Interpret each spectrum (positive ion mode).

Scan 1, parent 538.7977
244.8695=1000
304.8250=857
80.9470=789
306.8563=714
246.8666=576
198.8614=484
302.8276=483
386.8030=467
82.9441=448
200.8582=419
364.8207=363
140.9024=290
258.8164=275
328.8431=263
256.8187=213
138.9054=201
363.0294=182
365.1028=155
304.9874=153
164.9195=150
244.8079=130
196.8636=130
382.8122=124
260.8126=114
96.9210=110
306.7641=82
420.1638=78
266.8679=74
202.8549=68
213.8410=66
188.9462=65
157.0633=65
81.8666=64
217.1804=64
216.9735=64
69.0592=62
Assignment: Likely inorganic or metal-containing ion. (p = 0.65). RT 0.6 min.

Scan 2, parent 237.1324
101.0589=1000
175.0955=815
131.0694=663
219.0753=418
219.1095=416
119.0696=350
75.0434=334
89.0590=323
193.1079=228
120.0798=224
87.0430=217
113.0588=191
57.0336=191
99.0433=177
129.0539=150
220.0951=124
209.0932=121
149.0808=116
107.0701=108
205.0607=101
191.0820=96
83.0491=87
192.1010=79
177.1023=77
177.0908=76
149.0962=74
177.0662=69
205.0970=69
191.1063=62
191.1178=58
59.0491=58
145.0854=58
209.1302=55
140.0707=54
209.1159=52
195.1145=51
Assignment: Candidate ion formulas, none certain: C10H21O6+ (59% of fragment height). The first would be C10H20O6 as [M+H]+. Assuming C10H21O6+: fragment formulas: 175.0955 C8H15O4+, 145.0854 C7H13O3+, 131.0694 C6H11O3+, 129.0539 C6H9O3+, 119.0696 C5H11O3+, 113.0588 C6H9O2+, 107.0701 C4H11O3+, 101.0589 C5H9O2+, 99.0433 C5H7O2+, 89.0590 C4H9O2+, 87.0430 C4H7O2+, 83.0491 C5H7O+, 75.0434 C3H7O2+, 59.0491 C3H7O+, 57.0336 C3H5O+. RT 1.7 min.

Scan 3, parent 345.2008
114.0907=1000 C6H12NO+
146.1169=170 C7H16NO2+
168.0648=95 C8H10NO3+
327.1580=93
158.0803=39
96.0800=32
129.0903=24
140.0701=18
200.0920=18
299.1618=16
327.1247=16
281.1525=15
285.1137=15
299.1268=15
271.1286=14
273.1295=12
285.1484=12
257.1155=11
313.1799=11
313.1130=11
115.0941=11
313.1483=10
Assignment: C16H29N2O6+; most likely C16H28N2O6 as [M+H]+. No structure assigned. (p = 0.75). RT 4.9 min.
Structure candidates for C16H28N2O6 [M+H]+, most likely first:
- COC(=O)CCCCCNC(=O)C(=O)NCCCCCC(=O)OC (in silico) 0.17
- not listed 0.83

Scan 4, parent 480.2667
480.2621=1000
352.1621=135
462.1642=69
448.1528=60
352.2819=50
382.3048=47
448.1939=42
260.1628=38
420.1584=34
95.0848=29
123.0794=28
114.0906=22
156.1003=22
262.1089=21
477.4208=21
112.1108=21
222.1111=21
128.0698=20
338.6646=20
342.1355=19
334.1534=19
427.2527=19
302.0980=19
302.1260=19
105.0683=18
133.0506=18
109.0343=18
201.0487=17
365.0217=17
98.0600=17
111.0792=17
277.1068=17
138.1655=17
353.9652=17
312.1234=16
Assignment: Fragments with one fitting formula: 128.0698 C6H10NO2+, 123.0794 C8H11O+, 114.0906 C6H12NO+, 111.0792 C7H11O+, 95.0848 C7H11+. RT 5.2 min.

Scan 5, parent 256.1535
114.0906=1000 C6H12NO+
228.1584=639 C12H22NO3+ loss of CO
224.1269=633 C12H18NO3+ loss of CH4O
206.1165=524 C12H16NO2+ loss of CH6O2
224.0906=511
96.0801=477 C6H10N+
129.0903=253 C7H13O2+
236.0246=238
226.0401=217
208.0299=207
212.0247=201
256.1528=192 C13H22NO4+ (precursor)
178.1215=163 C11H16NO+ loss of C2H6O3
184.0297=144
160.0301=143
196.1323=133 C11H18NO2+ loss of C2H4O2
240.0203=129
188.0237=117
220.0295=106
228.1002=102
180.1377=99 C11H18NO+ loss of C2H4O3
212.0894=89 C10H14NO4+ loss of C3H8
136.0295=77
238.1419=68 C13H20NO3+ loss of H2O
69.0694=66 C5H9+
196.0955=66 C10H14NO3+ loss of C3H8O
192.0649=66
224.0454=59
228.0644=59
241.0988=47
198.0443=43
212.1626=43 C12H22NO2+ loss of CO2
244.0289=39
150.0447=38
230.0341=38
97.0637=38
Assignment: Ion formula probably C13H22NO4+. (p = 0.65). RT 5.4 min.

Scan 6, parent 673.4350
139.1109=1000 C9H15O+
89.0589=451 C4H9O2+
133.0850=388 C6H13O3+
183.1370=280 C11H19O2+
121.1003=260 C9H13+
171.1362=96 C10H19O2+
111.1162=90 C8H15+
117.0904=86 C6H13O2+
177.1111=84 C8H17O4+
81.0694=82 C6H9+
97.1007=79 C7H13+
87.0435=72 C4H7O2+
73.0644=63 C4H9O+
97.0640=63 C6H9O+
115.0742=61 C6H11O2+
545.3345=58
95.0851=54 C7H11+
93.0693=48 C7H9+
69.0696=45 C5H9+
59.0490=34
107.0697=31
219.1147=29
376.2312=28
201.1485=28
131.0701=28
130.8915=27
479.0528=27
509.2841=27
655.2669=27
283.7476=26
216.9157=26
111.9587=26
415.4426=25
51.9580=24
392.4763=24
150.0082=22
Assignment: Ion formula probably C32H65O14+. (p = 0.56). RT 7.7 min.

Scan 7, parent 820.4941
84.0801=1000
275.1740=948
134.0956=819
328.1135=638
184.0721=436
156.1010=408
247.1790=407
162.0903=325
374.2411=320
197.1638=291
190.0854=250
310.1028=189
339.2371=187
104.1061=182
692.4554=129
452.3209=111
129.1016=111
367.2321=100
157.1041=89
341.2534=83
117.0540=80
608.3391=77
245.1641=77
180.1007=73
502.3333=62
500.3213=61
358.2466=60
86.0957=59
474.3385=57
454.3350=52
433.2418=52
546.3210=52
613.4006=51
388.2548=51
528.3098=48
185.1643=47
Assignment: Fragments with one fitting formula: 156.1010 C8H14NO2+, 134.0956 C9H12N+, 129.1016 C6H13N2O+, 117.0540 C5H9O3+, 104.1061 C5H14NO+, 86.0957 C5H12N+, 84.0801 C5H10N+. RT 8.7 min.

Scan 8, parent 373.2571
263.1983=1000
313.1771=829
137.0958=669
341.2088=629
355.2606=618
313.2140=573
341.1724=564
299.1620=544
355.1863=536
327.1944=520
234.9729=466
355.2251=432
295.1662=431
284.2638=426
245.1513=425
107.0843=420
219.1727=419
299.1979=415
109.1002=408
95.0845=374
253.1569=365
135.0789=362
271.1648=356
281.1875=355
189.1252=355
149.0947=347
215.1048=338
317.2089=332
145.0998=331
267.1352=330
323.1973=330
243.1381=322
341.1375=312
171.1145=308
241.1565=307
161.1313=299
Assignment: Ion formula probably C20H37O6+. RT 9.4 min.

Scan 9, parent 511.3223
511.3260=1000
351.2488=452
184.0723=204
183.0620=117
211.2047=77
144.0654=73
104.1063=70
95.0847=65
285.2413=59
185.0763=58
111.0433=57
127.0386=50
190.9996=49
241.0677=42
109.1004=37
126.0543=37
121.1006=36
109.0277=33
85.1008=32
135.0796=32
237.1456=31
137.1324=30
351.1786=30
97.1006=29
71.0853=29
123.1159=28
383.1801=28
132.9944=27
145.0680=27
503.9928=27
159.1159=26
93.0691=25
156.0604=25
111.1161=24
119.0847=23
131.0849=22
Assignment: Fragments with one fitting formula: 159.1159 C12H15+, 135.0796 C9H11O+, 126.0543 C6H8NO2+, 123.1159 C9H15+, 121.1006 C9H13+, 119.0847 C9H11+, 111.1161 C8H15+, 111.0433 C6H7O2+, 109.1004 C8H13+, 109.0277 C6H5O2+, 104.1063 C5H14NO+, 97.1006 C7H13+, 95.0847 C7H11+, 93.0691 C7H9+, 85.1008 C6H13+, 71.0853 C5H11+. RT 9.6 min.

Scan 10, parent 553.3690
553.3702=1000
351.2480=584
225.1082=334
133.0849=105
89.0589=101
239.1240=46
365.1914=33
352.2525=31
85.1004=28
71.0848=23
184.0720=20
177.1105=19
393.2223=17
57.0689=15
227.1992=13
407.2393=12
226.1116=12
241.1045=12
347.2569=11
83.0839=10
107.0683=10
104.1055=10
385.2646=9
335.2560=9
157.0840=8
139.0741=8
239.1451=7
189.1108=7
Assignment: Fragments with one fitting formula: 133.0849 C6H13O3+, 89.0589 C4H9O2+. RT 10.2 min.

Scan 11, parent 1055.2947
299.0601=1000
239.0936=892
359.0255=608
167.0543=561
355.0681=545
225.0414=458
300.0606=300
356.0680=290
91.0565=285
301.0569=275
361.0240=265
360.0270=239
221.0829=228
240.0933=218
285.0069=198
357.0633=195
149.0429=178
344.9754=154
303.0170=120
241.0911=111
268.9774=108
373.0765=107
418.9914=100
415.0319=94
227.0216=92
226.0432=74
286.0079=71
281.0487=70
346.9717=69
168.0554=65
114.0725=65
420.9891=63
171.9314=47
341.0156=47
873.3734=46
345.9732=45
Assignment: Likely siloxane background ion. (p = 0.95). RT 11.9 min.

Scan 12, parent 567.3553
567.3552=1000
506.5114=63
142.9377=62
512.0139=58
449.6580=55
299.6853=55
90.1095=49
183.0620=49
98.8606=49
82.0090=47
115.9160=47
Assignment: Ion formula probably C33H53NaO4P+. This ion alone may not settle the call. RT 12.2 min.

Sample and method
Source given for the study: environmental samples
Acquired on: LTQ Orbitrap Elite
This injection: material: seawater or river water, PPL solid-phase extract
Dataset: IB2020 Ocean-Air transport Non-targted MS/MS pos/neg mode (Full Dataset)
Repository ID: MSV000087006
